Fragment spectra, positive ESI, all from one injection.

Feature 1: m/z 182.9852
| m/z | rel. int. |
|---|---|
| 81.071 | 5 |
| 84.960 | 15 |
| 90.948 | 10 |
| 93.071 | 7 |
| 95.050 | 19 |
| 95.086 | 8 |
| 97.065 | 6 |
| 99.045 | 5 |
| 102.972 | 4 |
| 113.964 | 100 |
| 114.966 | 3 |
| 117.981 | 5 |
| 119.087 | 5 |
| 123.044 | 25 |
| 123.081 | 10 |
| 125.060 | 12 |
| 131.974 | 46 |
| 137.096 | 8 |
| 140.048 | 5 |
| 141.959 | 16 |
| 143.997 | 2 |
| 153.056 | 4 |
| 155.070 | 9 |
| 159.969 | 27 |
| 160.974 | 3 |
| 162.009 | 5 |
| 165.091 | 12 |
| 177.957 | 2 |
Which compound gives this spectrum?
Reads as iron adduct ion (FeC5H7N2O2+). Elutes at 197 s.

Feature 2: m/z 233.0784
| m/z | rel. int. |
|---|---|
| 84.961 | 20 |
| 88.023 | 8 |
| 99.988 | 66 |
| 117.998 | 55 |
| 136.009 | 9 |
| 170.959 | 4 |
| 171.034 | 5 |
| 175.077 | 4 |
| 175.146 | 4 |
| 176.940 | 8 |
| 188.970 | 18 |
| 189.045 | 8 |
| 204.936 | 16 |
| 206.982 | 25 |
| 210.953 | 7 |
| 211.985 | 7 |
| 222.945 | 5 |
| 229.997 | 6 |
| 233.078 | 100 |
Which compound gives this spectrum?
Ion formula C11H14NaO4+; adduct and structure open. This ion alone may not settle the call. Some main peaks are unassigned, so the spectrum may be mixed. Elutes at 196 s.

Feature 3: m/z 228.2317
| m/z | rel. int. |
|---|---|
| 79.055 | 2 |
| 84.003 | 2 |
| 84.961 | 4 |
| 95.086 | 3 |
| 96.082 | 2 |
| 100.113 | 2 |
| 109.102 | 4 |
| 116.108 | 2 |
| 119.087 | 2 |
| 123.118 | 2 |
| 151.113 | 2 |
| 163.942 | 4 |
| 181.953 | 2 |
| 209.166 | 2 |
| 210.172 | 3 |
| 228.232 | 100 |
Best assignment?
Ion formula C14H30NO+; adduct and structure open. A better scan would help confirm this. Elutes at 195 s.

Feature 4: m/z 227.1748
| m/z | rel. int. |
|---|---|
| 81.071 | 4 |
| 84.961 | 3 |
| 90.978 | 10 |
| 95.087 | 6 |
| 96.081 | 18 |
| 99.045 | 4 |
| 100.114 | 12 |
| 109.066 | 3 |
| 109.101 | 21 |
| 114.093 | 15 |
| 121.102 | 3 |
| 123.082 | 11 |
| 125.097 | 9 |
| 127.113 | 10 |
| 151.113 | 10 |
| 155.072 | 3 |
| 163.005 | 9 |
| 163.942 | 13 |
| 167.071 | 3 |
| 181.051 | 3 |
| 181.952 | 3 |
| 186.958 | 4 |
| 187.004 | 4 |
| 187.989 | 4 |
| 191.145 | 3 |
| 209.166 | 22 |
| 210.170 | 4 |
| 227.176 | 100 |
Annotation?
Tentative composition C12H23N2O2+. Elutes at 195 s.

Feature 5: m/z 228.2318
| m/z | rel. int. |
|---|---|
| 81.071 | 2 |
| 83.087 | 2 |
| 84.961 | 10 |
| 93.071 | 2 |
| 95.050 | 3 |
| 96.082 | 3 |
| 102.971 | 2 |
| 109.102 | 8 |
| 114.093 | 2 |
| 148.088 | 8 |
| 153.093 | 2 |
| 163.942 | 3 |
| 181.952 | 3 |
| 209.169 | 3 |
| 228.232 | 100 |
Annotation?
Ion formula C14H30NO+; adduct and structure open. A better scan would help confirm this. Elutes at 200 s.

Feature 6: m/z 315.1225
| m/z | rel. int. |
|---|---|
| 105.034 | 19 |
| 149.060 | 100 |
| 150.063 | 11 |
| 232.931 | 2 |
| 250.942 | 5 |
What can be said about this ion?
[M+H]+ of C18H18O5; probably Diethylene glycol dibenzoate, O=C(OCCOCCOC(=O)c1ccccc1)c1ccccc1 or a near isomer. Elutes at 198 s.
Structure candidates for C18H18O5 [M+H]+, most likely first: Diethylene glycol dibenzoate, O=C(OCCOCCOC(=O)c1ccccc1)c1ccccc1, p=0.42 | not listed, p=0.58
Peak formulas, by exact mass: m/z 105.034 C7H5O+ | m/z 149.060 C9H9O2+

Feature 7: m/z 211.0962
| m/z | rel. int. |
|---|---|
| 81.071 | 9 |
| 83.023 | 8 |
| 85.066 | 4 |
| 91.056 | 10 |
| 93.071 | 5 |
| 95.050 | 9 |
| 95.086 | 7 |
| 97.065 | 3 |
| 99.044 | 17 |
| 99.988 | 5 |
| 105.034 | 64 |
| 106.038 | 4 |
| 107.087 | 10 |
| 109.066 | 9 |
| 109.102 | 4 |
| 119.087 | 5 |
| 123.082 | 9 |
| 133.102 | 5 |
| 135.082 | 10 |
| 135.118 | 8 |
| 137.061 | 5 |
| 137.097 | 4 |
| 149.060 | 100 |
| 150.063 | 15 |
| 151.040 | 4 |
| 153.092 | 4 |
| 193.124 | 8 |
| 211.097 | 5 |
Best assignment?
[M+H]+ of C11H14O4; best candidate, uncertain: 2-(2-Hydroxyethoxy)ethyl benzoate, O=C(OCCOCCO)c1ccccc1. Likely class: Benzene and substituted derivatives. A better scan would help confirm this. Elutes at 198 s.
Structure candidates for C11H14O4 [M+H]+, most likely first: 2-(2-Hydroxyethoxy)ethyl benzoate, O=C(OCCOCCO)c1ccccc1, p=0.70 | not listed, p=0.30
Peak formulas, by exact mass: m/z 85.066 C5H9O+ | m/z 93.071 C7H9+ | m/z 95.050 C6H7O+ | m/z 95.086 C7H11+ | m/z 99.044 C5H7O2+ | m/z 105.034 C7H5O+ | m/z 107.087 C8H11+ | m/z 109.066 C7H9O+ | m/z 109.102 C8H13+ | m/z 119.087 C9H11+ | m/z 133.102 C10H13+ | m/z 137.097 C9H13O+ | m/z 149.060 C9H9O2+ | m/z 211.097 C11H15O4+ (precursor)

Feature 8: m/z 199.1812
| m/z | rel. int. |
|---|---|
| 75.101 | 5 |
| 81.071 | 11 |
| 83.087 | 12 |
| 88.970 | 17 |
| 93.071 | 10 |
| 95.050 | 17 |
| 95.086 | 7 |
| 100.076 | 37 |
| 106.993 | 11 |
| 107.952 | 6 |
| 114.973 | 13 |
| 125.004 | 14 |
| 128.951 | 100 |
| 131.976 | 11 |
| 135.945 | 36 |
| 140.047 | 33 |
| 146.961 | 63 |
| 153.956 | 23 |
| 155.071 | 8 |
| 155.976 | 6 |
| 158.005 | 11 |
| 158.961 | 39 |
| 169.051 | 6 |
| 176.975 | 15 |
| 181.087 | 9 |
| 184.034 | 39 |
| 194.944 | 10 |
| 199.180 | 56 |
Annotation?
Tentative composition C11H23N2O+. The call may need more than this one scan. Some main peaks are unassigned, so the spectrum may be mixed. Elutes at 196 s.

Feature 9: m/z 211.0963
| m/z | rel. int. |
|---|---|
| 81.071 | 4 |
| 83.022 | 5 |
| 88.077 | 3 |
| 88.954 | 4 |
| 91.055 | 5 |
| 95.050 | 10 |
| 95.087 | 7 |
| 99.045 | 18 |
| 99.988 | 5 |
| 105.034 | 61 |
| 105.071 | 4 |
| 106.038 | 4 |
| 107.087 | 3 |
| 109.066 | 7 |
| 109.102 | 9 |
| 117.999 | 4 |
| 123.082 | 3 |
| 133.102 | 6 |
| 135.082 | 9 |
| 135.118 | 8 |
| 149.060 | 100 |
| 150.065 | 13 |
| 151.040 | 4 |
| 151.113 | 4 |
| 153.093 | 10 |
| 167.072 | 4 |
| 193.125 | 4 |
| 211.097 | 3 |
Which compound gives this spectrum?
[M+H]+ of C11H14O4; a weak lead is 2-(2-Hydroxyethoxy)ethyl benzoate, O=C(OCCOCCO)c1ccccc1 or something close to it. Likely class: Benzene and substituted derivatives. Elutes at 203 s.
Structure candidates for C11H14O4 [M+H]+, most likely first: 2-(2-Hydroxyethoxy)ethyl benzoate, O=C(OCCOCCO)c1ccccc1, p=0.42 | not listed, p=0.58
Peak formulas, by exact mass: m/z 91.055 C7H7+ | m/z 95.050 C6H7O+ | m/z 105.034 C7H5O+ | m/z 109.066 C7H9O+ | m/z 109.102 C8H13+ | m/z 133.102 C10H13+ | m/z 149.060 C9H9O2+ | m/z 211.097 C11H15O4+ (precursor)

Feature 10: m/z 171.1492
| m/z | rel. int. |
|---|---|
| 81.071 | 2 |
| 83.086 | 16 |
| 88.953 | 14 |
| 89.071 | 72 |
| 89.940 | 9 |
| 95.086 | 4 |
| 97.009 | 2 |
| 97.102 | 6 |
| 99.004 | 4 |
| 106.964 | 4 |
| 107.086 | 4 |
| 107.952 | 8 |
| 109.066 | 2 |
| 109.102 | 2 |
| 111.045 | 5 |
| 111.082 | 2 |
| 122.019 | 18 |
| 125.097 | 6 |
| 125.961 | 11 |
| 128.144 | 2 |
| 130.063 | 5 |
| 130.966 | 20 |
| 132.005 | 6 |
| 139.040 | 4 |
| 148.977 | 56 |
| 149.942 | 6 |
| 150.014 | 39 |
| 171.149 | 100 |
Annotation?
Ion formula C9H19N2O+; adduct and structure open. A better scan would help confirm this. Elutes at 193 s.

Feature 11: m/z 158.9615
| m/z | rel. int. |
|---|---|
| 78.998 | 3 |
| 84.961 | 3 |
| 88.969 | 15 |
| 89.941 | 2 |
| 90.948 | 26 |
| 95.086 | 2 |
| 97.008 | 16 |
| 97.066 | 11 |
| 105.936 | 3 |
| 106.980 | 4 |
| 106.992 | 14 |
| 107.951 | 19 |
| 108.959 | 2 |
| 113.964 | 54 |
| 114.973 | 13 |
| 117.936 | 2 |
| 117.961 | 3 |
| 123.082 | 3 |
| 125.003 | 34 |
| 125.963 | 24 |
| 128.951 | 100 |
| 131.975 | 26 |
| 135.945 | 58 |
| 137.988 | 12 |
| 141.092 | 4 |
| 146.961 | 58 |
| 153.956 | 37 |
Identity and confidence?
Reads as inorganic or metal-containing ion. Elutes at 202 s.

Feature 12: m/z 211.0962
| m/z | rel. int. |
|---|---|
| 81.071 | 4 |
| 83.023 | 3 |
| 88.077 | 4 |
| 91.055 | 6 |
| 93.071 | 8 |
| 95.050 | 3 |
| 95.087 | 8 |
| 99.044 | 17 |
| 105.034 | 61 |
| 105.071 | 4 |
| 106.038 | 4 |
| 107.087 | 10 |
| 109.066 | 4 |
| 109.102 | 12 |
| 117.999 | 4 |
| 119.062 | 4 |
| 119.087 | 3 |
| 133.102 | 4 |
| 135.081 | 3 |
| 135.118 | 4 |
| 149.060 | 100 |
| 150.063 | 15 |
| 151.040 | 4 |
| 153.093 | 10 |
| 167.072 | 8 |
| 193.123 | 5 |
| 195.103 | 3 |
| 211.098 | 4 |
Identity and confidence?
[M+H]+ of C11H14O4; a weak lead is 2-(2-Hydroxyethoxy)ethyl benzoate, O=C(OCCOCCO)c1ccccc1 or something close to it. Likely class: Benzene and substituted derivatives. Elutes at 192 s.
Structure candidates for C11H14O4 [M+H]+, most likely first: 2-(2-Hydroxyethoxy)ethyl benzoate, O=C(OCCOCCO)c1ccccc1, p=0.42 | not listed, p=0.58
Peak formulas, by exact mass: m/z 81.071 C6H9+ | m/z 91.055 C7H7+ | m/z 93.071 C7H9+ | m/z 99.044 C5H7O2+ | m/z 105.034 C7H5O+ | m/z 107.087 C8H11+ | m/z 109.066 C7H9O+ | m/z 109.102 C8H13+ | m/z 133.102 C10H13+ | m/z 149.060 C9H9O2+ | m/z 211.098 C11H15O4+ (precursor)

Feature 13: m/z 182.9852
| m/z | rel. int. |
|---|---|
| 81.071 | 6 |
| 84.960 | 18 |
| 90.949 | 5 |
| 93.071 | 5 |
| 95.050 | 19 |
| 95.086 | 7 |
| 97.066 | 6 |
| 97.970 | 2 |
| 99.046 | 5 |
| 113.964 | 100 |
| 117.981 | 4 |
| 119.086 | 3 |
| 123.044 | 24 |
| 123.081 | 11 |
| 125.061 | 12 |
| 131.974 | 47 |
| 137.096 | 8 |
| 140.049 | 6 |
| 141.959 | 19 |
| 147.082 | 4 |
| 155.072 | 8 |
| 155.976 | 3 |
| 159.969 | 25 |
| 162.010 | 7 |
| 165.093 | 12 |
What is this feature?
Reads as iron adduct ion (FeC5H7N2O2+). Elutes at 202 s.

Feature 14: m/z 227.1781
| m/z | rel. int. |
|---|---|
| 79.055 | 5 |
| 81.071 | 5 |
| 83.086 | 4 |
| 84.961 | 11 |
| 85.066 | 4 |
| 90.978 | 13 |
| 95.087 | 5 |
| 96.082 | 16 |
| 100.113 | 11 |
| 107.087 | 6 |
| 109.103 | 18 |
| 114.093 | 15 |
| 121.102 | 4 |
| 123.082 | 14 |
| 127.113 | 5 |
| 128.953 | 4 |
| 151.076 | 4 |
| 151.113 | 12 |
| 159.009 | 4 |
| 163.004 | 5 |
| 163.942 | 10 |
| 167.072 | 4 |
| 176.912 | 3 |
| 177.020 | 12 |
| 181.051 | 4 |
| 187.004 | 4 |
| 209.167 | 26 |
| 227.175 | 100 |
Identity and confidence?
The ion at 114.093 would be the monomer if this is a proton-bound dimer. Fragments with one fitting formula: 83.086 C6H11+. No confident formula. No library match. Elutes at 202 s.

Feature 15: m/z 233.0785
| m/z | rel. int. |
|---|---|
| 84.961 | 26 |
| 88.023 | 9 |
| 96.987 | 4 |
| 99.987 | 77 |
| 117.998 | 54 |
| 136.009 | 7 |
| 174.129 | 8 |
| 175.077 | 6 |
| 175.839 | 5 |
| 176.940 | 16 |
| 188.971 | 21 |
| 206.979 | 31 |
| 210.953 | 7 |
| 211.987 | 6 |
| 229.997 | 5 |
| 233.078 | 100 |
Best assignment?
Ion formula C11H14NaO4+; adduct and structure open. This ion alone may not settle the call. Some main peaks are unassigned, so the spectrum may be mixed. Elutes at 203 s.

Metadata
Listed for the study as a whole: Homo sapiens, environmental samples
Instrument: Orbitrap (Q-Exactive)
Study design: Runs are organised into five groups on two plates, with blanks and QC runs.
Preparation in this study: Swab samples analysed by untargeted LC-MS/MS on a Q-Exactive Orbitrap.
Material: swab
